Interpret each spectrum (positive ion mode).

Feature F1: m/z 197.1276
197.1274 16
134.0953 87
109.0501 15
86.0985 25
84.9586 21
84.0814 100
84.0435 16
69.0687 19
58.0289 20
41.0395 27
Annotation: Assigned ions: 134.0953 C9H12N+, 84.0814 C5H10N+, 84.0435 C4H6NO+, 58.0289 C2H4NO+, 41.0395 C3H5+. Best ion formula, uncertain: C10H17N2O2+.

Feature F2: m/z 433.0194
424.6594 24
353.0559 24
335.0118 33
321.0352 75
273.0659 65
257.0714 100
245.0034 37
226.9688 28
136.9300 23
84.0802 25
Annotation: Fragments with one fitting formula: 84.0802 C5H10N+. Possible markers: 84.0802 (lysine or pipecolate immonium).

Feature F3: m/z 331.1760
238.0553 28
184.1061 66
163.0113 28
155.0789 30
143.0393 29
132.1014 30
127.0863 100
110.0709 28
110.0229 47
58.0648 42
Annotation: Fragments with one fitting formula: 110.0709 C5H8N3+, 110.0229 C5H4NO2+, 58.0648 C3H8N+. Possible markers: 110.0709 (histidine immonium).

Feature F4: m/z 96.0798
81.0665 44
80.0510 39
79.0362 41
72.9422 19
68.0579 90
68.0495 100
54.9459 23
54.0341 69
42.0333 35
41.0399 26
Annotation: Precursor loses C2H4 to 68.0495, C3H6 to 54.0341. Fragments with one fitting formula: 68.0495 C4H6N+, 54.0341 C3H4N+, 42.0333 C2H4N+.

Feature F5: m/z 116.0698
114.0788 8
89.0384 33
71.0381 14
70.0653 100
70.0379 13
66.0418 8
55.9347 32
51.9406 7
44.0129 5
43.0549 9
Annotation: Precursor loses CH2O2 to 70.0653. Fragments with one fitting formula: 70.0653 C4H8N+, 43.0549 C3H7+. Possible markers: 70.0653 (proline immonium).

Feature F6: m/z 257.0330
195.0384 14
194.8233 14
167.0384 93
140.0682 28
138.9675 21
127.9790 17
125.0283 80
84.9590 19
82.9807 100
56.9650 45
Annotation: Not annotated.

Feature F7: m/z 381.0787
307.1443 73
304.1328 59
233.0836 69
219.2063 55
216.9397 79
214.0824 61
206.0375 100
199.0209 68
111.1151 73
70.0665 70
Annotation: Not annotated.

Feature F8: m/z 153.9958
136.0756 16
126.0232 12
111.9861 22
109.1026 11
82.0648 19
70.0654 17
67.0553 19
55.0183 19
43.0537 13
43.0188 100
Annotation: Precursor loses C2H2O to 111.9861. Fragments with one fitting formula: 55.0183 C3H3O+.

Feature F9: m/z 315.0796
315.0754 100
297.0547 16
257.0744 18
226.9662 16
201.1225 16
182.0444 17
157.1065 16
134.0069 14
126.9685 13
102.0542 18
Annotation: Fragments with one fitting formula: 102.0542 C4H8NO2+.

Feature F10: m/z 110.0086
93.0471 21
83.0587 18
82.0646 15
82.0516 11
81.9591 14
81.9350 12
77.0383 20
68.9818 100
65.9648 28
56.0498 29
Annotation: Unassigned.

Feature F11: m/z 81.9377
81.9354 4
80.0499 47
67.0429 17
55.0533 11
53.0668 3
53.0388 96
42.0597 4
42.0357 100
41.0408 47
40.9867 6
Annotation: No annotation.

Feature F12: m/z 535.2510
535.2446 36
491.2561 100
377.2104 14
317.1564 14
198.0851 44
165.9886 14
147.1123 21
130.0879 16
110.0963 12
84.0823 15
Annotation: Fragments with one fitting formula: 147.1123 C6H15N2O2+, 110.0963 C7H12N+.

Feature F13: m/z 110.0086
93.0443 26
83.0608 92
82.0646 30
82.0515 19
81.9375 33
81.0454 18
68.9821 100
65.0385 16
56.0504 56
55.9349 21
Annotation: Unassigned.

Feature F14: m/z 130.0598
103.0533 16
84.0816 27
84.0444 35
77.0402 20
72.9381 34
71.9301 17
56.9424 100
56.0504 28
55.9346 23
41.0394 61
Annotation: Fragments with one fitting formula: 84.0444 C4H6NO+. Possible markers: 84.0444 (glutamate or glutamine fragment).

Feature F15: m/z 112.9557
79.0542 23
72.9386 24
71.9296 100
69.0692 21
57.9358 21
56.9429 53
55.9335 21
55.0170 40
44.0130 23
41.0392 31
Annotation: Not annotated.

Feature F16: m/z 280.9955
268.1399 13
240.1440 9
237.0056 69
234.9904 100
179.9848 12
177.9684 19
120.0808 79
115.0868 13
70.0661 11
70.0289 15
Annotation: Precursor loses CO2 to 237.0056, CH2O2 to 234.9904. Fragments with one fitting formula: 70.0289 C3H4NO+.

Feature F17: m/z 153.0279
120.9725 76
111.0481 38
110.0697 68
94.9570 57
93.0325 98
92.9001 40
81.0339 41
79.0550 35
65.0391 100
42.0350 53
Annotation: Fragments with one fitting formula: 81.0339 C5H5O+.

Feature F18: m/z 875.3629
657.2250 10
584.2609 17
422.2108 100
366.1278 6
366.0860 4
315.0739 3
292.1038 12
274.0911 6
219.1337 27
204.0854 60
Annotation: Best ion formula, uncertain: C34H59N4O22+.

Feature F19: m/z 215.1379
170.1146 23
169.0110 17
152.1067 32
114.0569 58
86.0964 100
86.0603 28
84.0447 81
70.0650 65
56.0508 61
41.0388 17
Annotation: Precursor loses C5H7NO3 to 86.0964. Ion C10H19N2O3+, likely [M+H]+ of C10H18N2O3; structure open. Class: Carboxylic acids and derivatives.

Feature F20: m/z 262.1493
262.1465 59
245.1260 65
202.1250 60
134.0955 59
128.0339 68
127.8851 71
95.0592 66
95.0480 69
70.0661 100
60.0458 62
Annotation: Unknown.

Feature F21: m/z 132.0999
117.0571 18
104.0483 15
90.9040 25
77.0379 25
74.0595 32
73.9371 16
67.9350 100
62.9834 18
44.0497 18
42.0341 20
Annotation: Fragments with one fitting formula: 74.0595 C3H8NO+.

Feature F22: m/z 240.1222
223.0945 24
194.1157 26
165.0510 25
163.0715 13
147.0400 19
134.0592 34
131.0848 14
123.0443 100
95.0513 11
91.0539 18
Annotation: Ion C12H18NO4+, likely [M+H]+ of C12H17NO4; structure open.

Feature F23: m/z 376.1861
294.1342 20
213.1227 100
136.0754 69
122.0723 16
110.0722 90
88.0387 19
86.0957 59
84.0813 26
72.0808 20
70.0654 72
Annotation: Ion C19H26N3O5+, likely [M+H]+ of C19H25N3O5; structure open.
Candidates for C19H25N3O5 [M+H]+, with the chance of each: Tyr-Pro-Pro, NC(Cc1ccc(O)cc1)C(=O)N1CCCC1C(=O)N1CCCC1C(=O)O 38%; NC(Cc1cccc(O)c1)C(=O)N1CCCC1C(=O)N1CCCC1C(=O)O (in silico) 5%; something else 57%

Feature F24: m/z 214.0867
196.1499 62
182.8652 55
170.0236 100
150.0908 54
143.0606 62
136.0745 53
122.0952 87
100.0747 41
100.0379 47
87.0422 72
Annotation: Fragments with one fitting formula: 143.0606 C9H7N2+.

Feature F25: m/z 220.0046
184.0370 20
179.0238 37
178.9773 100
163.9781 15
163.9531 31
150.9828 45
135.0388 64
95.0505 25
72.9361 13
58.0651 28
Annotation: No annotation.

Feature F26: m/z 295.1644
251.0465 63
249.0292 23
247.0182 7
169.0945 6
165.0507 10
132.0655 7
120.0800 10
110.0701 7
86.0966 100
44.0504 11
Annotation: Fragments: 132.0655 C5H10NO3+, 120.0800 C8H10N+, 86.0966 C5H12N+. [M+H]+ of C15H22N2O4; a weak lead is Ile-Tyr, CCC(C)C(N)C(=O)NC(Cc1ccc(O)cc1)C(=O)O or something close to it.

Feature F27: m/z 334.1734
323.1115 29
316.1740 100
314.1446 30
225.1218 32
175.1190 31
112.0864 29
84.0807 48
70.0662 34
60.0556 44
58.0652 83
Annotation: Fragments with one fitting formula: 112.0864 C5H10N3+, 84.0807 C5H10N+, 58.0652 C3H8N+. Possible markers: 84.0807 (lysine or pipecolate immonium).

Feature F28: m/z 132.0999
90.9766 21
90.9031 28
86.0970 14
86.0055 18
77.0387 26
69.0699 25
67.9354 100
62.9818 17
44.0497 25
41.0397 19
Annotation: Fragments with one fitting formula: 69.0699 C5H9+.

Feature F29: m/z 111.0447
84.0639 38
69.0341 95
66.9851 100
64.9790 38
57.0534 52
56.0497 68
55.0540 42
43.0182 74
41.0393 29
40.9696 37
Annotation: Precursor loses C2H2O to 69.0341. Fragments with one fitting formula: 69.0341 C4H5O+, 55.0540 C4H7+, 43.0182 C2H3O+, 41.0393 C3H5+.

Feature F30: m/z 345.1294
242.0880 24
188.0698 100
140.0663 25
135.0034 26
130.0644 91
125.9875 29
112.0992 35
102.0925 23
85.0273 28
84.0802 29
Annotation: Fragments with one fitting formula: 130.0644 C9H8N+, 84.0802 C5H10N+. Possible markers: 130.0644 (indole methylene), 84.0802 (lysine or pipecolate immonium).

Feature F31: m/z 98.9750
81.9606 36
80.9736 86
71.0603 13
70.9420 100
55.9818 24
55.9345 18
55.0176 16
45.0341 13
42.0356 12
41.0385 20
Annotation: Reads as inorganic or metal-containing ion.

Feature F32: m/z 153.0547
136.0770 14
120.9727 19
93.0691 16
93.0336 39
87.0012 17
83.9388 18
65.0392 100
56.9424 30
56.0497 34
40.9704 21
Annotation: Precursor loses C2H4O2 to 93.0336. Best ion formula, uncertain: C8H9O3+.

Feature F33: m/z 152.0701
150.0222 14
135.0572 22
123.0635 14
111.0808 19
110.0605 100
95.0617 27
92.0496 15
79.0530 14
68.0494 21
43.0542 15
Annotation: Precursor loses C2H2O to 110.0605, C2H4O2 to 92.0496. Fragment formulas: 110.0605 C6H8NO+, 68.0494 C4H6N+, 43.0542 C3H7+. Ion C8H10NO2+, likely [M+H]+ of C8H9NO2; structure open.

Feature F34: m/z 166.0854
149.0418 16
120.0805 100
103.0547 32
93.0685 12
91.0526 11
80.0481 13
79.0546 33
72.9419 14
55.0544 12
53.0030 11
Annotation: Precursor loses CH2O2 to 120.0805, C2H5NO2 to 91.0526. Main product ions: 120.0805 C8H10N+, 79.0546 C6H7+. Ion C9H12NO2+, likely [M+H]+ of C9H11NO2; structure open.

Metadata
Species: Homo sapiens
Acquired on: 6545 Q-TOF LC/MS
Study: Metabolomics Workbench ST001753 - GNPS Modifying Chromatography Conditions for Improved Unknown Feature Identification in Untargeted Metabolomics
